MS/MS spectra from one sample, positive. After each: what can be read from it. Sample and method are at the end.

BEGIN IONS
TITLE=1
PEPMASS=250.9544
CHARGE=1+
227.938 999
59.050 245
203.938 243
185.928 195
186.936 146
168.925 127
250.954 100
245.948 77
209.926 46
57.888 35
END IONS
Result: Likely inorganic or metal-containing ion. Estimated probability 0.80. Retention 288 s.

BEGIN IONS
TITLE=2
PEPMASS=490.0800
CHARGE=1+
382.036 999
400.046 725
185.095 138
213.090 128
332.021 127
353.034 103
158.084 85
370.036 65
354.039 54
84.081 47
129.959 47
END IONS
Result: Unassigned. Retention 263 s.

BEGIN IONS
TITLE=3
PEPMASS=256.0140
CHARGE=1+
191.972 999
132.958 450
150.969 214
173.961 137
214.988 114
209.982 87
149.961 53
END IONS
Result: Likely inorganic or metal-containing ion. Estimated probability 0.80. Retention 256 s.

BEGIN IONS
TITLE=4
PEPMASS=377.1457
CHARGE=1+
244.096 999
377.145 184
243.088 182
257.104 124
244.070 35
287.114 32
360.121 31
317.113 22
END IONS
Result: [M+H]+ of C17H20N4O6, probably Riboflavin, Cc1cc2nc3c(=O)[nH]c(=O)nc-3n(CC(O)C(O)C(O)CO)c2cc1C. This scan alone may not settle the call. Estimated probability 0.76. Retention 293 s.
Candidates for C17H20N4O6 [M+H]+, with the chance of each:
  Riboflavin, Cc1cc2nc3c(=O)[nH]c(=O)nc-3n(CC(O)C(O)C(O)CO)c2cc1C (0.76)
  not listed (0.24)
Fragment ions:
  377.145 C17H21N4O6+ (precursor)
  257.104 C13H13N4O2+
  244.096 C12H12N4O2+•
  243.088 C12H11N4O2+

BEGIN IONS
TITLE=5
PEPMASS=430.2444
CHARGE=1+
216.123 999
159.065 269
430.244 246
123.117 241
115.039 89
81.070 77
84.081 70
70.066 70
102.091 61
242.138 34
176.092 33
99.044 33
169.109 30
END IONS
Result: [M+H]+ of C21H35NO8, probably COC(=O)CCC(=O)OCCN1C(C)(C)CC(OC(=O)CCC(=O)OC)CC1(C)C. Class: Carboxylic acids and derivatives. Estimated probability 0.77. Retention 274 s.
Candidates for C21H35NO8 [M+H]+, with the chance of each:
  COC(=O)CCC(=O)OCCN1C(C)(C)CC(OC(=O)CCC(=O)OC)CC1(C)C (0.77)
  not listed (0.23)
Fragment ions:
  430.244 C21H36NO8+ (precursor)
  216.123 C10H18NO4+
  159.065 C7H11O4+
  123.117 C9H15+
  115.039 C5H7O3+
  102.091 C5H12NO+
  84.081 C5H10N+ tetrahydropyridinium (piperidine type)
  81.070 C6H9+
  70.066 C4H8N+

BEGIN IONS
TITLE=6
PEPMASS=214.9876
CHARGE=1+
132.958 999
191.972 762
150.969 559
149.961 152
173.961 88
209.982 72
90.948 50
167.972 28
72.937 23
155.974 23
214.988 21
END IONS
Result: Likely inorganic or metal-containing ion. Estimated probability 0.80. Retention 237 s.

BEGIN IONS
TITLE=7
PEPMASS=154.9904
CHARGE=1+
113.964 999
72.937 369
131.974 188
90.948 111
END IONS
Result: Likely inorganic or metal-containing ion. Estimated probability 0.80. Retention 291 s.

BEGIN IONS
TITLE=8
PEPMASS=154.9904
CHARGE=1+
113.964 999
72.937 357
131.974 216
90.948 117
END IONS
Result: Likely inorganic or metal-containing ion. Estimated probability 0.80. Retention 245 s.

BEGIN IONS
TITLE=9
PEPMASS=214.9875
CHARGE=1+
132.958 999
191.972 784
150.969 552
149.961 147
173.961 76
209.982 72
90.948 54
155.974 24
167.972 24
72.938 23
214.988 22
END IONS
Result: Likely inorganic or metal-containing ion. Estimated probability 0.80. Retention 264 s.

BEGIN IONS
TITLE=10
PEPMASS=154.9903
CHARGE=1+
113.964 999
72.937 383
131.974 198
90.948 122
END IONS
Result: Likely inorganic or metal-containing ion. Estimated probability 0.80. Retention 266 s.

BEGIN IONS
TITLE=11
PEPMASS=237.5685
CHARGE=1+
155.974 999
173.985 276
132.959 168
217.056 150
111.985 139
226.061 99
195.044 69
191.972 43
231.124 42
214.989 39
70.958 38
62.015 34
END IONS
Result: Likely inorganic or metal-containing ion. Estimated probability 0.80. Retention 262 s.

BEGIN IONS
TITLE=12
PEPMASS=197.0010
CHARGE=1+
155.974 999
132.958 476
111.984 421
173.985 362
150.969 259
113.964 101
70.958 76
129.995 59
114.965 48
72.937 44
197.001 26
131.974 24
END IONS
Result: Likely inorganic or metal-containing ion. Estimated probability 0.80. Retention 299 s.

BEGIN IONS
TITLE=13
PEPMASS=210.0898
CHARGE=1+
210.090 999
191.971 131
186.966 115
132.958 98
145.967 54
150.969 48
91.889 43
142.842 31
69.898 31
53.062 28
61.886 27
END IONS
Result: Likely inorganic or metal-containing ion. Estimated probability 0.80. Retention 259 s.

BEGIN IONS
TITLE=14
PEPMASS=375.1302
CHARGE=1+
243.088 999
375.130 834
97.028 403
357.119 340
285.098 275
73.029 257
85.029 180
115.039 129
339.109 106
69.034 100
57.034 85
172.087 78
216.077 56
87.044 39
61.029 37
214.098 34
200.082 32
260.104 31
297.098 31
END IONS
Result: Likely formula C17H18N4O6 ([M+H]+, ion C17H19N4O6+). Estimated probability 0.99. Retention 276 s.
Candidates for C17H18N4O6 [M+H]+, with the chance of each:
  Vitamin B2 aldehyde, Cc1cc2nc3c(=O)[nH]c(=O)nc-3n(CC(O)C(O)C(O)C=O)c2cc1C (0.30)
  Cc1cc2nc3c(=O)[nH]c(=O)nc-3n(CC3OC(O)C(O)C3O)c2cc1C (0.14)
  not listed (0.56)
Fragment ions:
  375.130 C17H19N4O6+ (precursor)
  357.119 C17H17N4O5+ (H2O lost)
  339.109 C17H15N4O4+ (2 H2O lost)
  285.098 C14H13N4O3+ (C3H6O3 lost)
  243.088 C12H11N4O2+
  216.077 C11H10N3O2+
  172.087 C10H10N3+
  115.039 C5H7O3+
  97.028 C5H5O2+
  85.029 C4H5O2+
  73.029 C3H5O2+
  69.034 C4H5O+
  57.034 C3H5O+

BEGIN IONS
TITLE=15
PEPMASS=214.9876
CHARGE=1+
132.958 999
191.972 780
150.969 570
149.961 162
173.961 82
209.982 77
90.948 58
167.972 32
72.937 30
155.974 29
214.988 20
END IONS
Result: Likely inorganic or metal-containing ion. Estimated probability 0.80. Retention 295 s.

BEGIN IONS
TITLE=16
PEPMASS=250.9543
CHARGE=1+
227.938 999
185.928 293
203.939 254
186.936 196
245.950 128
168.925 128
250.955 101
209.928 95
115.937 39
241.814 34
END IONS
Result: Likely inorganic or metal-containing ion. Estimated probability 0.80. Retention 258 s.

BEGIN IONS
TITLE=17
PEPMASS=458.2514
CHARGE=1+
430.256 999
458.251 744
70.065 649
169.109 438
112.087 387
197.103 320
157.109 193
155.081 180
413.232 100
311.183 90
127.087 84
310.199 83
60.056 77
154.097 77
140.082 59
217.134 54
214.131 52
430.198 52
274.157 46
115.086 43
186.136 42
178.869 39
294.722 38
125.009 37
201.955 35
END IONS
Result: Ion formula probably C22H32N7O4+. Estimated probability 0.80. Retention 277 s.
Candidates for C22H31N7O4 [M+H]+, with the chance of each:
  N=C(N)NCCCC1NC(=O)CNC(=O)C2CCCN2C(=O)C(Cc2ccccc2)NC1=O (in silico) (0.08)
  N=C(N)NCCCC1NC(=O)C(Cc2ccccc2)NC(=O)C2CCCN2C(=O)CNC1=O (in silico) (0.04)
  not listed (0.88)
Fragment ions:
  458.251 C22H32N7O4+ (precursor)
  430.256 C21H32N7O3+ (CO lost)
  311.183 C13H23N6O3+
  310.199 C13H24N7O2+
  217.134 C13H17N2O+
  197.103 C8H13N4O2+
  186.136 C7H16N5O+
  169.109 C7H13N4O+
  157.109 C6H13N4O+
  155.081 C7H11N2O2+
  154.097 C7H12N3O+
  140.082 C6H10N3O+
  127.087 C6H11N2O+
  115.086 C5H11N2O+
  112.087 C5H10N3+
  70.065 C4H8N+

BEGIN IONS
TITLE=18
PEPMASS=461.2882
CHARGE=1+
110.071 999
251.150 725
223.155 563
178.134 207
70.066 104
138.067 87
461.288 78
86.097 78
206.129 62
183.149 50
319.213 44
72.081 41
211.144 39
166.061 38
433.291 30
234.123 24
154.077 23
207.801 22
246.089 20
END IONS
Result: Not annotated. Retention 245 s.

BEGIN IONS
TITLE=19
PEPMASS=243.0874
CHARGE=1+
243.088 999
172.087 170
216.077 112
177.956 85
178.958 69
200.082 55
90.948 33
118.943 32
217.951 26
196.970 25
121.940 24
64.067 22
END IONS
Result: Losses from the precursor: HCN to 216.077, HNCO to 200.082. Retention 263 s.

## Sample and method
Organism or sample type: E. coli strain K12
Instrument: Q Exactive
Preparation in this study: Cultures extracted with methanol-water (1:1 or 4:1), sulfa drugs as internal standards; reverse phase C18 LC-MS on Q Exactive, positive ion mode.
Sample: extract: methanol-water 1:1; medium: PBS 1x enriched with chemical compounds; method: reverse phase C18, positive mode, Q Exactive; setting: anaerobic; material: bacterial culture; time: 72 h
Data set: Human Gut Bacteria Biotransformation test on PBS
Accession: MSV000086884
